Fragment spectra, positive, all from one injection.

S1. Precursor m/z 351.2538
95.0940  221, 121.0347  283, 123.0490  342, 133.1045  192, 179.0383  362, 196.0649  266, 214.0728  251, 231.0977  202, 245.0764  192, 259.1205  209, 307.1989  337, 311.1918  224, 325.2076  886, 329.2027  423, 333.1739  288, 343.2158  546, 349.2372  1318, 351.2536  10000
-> Ion formula C19H36NaO4+; adduct and structure open. Another ion of the same compound would help confirm this. It comes off at 6.5 min.

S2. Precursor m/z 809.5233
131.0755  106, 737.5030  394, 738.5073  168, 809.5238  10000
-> Ion formula probably C39H78NaO15+. Another ion of the same compound would help confirm this. Confidence 0.70. It comes off at 6.6 min.

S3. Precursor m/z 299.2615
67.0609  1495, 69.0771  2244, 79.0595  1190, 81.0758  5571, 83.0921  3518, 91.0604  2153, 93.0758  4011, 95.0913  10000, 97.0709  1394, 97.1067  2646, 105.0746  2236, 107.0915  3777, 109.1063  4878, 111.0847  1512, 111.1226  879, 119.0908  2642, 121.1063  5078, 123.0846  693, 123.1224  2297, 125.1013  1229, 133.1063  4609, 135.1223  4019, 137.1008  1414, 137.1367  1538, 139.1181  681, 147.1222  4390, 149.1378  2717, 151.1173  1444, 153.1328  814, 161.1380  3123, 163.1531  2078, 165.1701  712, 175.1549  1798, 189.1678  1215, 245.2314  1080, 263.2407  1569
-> Ion formula probably C18H35O3+. A better scan would help confirm this. Some main peaks are unassigned, so the spectrum may be mixed. It comes off at 6.7 min.

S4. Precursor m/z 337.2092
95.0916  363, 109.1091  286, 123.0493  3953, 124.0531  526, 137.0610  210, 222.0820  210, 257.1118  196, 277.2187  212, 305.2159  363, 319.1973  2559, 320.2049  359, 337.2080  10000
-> Candidate ion formulas, none certain: C15H34N2O2PS+ 0.08. Mass differences fit H2O to 319.1973. It comes off at 6.8 min.

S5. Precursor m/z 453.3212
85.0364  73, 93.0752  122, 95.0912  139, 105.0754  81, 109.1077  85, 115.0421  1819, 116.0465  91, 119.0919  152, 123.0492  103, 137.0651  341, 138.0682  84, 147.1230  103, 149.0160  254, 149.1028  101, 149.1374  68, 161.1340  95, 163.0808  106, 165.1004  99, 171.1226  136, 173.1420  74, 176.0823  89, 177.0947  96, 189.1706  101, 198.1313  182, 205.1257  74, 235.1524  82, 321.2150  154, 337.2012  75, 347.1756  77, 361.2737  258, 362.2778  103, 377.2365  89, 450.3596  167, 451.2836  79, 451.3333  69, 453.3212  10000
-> Ion formula C24H46NaO6+; adduct and structure open. A better scan would help confirm this. It comes off at 6.9 min.

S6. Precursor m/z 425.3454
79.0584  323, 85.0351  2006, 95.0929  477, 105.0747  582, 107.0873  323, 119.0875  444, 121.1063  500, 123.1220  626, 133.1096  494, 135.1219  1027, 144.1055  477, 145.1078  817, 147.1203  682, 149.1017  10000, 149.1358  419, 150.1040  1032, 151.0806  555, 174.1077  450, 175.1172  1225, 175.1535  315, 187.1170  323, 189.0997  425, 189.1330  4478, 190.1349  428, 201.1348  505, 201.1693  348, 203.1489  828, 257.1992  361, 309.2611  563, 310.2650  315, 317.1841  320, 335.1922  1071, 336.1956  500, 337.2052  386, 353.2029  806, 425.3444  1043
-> Ion formula probably C29H45O2+. Some main peaks are unassigned, so the spectrum may be mixed. It comes off at 6.7 min.

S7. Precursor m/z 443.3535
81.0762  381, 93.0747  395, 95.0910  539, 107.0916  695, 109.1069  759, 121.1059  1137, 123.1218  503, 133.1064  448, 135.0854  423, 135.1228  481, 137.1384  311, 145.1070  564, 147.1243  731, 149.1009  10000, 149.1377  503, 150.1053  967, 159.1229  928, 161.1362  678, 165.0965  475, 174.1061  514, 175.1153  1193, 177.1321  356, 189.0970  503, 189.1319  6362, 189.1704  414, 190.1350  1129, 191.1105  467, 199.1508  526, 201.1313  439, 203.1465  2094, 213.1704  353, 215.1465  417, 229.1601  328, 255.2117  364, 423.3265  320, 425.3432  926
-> Ion formula C29H47O3+; adduct and structure open. A better scan would help confirm this. Some main peaks are unassigned, so the spectrum may be mixed. It comes off at 6.7 min.

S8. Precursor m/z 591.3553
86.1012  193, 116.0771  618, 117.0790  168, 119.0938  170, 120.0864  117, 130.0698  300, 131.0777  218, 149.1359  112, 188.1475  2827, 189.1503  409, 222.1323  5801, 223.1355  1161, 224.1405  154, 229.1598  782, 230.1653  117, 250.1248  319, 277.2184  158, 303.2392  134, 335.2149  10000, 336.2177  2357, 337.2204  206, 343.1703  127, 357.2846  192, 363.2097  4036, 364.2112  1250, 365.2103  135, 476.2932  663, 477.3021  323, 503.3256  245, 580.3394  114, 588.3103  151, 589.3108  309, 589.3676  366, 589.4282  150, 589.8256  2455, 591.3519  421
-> Ion formula probably C34H47N4O5+. Confidence 0.63. It comes off at 6.4 min.
Annotated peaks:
  229.1598 C16H21O+
  335.2149 C22H27N2O+
  363.2097 C23H27N2O2+
  476.2932 C29H38N3O3+
  591.3519 precursor

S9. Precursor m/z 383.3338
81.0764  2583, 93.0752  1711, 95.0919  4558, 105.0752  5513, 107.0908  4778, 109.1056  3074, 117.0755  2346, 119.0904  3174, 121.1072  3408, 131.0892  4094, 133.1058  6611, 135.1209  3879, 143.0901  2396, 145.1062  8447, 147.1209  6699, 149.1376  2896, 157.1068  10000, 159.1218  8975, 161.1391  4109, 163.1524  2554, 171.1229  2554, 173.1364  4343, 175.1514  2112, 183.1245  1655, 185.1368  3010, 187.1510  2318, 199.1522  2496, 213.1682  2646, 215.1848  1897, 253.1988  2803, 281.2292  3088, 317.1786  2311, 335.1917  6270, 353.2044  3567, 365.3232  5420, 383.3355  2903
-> Ion formula C27H43O+; adduct and structure open. Some main peaks are unassigned, so the spectrum may be mixed. It comes off at 6.7 min.

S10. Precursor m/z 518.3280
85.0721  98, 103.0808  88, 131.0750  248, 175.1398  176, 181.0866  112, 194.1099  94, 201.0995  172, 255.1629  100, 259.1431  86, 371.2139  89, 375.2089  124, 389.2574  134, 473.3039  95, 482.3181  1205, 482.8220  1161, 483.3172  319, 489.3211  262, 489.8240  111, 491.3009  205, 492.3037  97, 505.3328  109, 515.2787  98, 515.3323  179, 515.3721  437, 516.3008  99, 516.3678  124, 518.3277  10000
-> Ion formula probably C26H49NO7P+. A better scan would help confirm this. It comes off at 7.1 min.

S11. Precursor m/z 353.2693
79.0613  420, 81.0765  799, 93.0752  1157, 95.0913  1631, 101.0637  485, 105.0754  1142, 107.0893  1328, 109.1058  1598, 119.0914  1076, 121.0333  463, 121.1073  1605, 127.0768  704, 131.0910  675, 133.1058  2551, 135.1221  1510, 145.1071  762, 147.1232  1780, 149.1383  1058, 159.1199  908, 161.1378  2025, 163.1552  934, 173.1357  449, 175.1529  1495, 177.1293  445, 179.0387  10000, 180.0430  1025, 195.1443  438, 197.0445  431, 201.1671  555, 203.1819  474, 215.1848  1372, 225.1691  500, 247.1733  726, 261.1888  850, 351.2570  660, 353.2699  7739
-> Ion formula probably C21H37O4+. A better scan would help confirm this. Some main peaks are unassigned, so the spectrum may be mixed. It comes off at 6.4 min.

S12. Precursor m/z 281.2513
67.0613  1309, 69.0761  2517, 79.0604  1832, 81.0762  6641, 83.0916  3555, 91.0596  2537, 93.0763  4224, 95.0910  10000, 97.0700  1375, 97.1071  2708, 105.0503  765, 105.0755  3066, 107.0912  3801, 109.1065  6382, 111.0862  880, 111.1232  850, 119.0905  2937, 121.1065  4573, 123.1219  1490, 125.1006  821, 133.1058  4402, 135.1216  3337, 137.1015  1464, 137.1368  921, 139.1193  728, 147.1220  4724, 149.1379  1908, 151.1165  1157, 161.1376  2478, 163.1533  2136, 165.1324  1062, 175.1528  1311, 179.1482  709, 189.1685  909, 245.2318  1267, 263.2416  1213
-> Ion formula probably C18H33O2+. Some main peaks are unassigned, so the spectrum may be mixed. It comes off at 6.8 min.

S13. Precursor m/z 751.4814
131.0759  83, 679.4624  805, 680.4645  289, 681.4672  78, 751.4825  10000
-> Ion formula probably C36H72NaO14+. Another ion of the same compound would help confirm this. Confidence 0.75. It comes off at 6.3 min.

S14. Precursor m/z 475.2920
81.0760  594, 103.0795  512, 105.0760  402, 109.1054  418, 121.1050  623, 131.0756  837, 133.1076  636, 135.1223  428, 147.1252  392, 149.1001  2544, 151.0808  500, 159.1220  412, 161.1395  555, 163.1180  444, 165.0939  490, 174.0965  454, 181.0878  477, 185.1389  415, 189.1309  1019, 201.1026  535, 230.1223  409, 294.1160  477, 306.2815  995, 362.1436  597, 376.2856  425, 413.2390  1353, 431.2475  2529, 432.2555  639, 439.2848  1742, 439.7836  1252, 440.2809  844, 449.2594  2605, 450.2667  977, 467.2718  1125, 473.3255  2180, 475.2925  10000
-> Fragments with one fitting formula: 161.1395 C6H17N4O+, 147.1252 C5H15N4O+. It comes off at 6.3 min.

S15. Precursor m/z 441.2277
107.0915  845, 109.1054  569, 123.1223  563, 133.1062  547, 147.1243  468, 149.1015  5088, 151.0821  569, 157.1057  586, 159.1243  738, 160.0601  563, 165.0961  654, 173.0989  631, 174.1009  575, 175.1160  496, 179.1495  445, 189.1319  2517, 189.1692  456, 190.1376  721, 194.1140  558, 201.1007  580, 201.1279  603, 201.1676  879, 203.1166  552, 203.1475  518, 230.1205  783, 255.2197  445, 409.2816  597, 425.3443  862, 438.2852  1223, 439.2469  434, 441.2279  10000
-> Ion formula probably C24H34NaO6+. A better scan would help confirm this. It comes off at 7.0 min.

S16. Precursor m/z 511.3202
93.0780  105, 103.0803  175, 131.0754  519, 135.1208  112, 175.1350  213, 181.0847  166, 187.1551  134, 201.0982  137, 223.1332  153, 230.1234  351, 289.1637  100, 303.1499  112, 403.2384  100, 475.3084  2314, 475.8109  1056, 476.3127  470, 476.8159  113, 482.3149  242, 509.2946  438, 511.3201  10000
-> Ion formula probably C26H49NaO6P+. Another ion of the same compound would help confirm this. It comes off at 6.8 min.

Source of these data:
Organism or sample type: Mus musculus
Acquired on: impact
Study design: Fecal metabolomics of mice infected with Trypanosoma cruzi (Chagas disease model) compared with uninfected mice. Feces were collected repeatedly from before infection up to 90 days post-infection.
This injection: material: feces; treatment: uninfected control; extract: 50% methanol; time: day 10 post-infection; latitude and longitude as deposited: 32.84 N, 117.26 W; health: healthy; method: LC-MS C18 positive ESI, maXis Impact; infection phase: post
Keywords: Chagas, fecal, Trypanosoma cruzi
